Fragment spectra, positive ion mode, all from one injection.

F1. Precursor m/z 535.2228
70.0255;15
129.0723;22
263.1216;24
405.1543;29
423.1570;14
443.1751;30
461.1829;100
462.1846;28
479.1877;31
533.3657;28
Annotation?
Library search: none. No confident formula. tR 4.8 min.

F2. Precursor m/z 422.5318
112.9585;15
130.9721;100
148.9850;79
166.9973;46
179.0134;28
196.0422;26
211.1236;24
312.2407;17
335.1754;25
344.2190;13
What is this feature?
Likely inorganic or metal-containing ion. This scan alone may not settle the call. Estimated probability 0.78. tR 5.0 min.

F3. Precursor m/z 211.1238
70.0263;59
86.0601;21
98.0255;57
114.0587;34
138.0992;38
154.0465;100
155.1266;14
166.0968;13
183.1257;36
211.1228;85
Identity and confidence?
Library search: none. No confident formula. tR 5.1 min.

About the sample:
Organism listed for the study: Skin microbe isolates
Mass spectrometer: impact HD
Sample: extract: SPE HLB, 100% MeOH elution; material: culture extract of skin isolate; medium: TSB; setting: human skin isolate
Data set: Human Skin Microbiome Isolates
Repository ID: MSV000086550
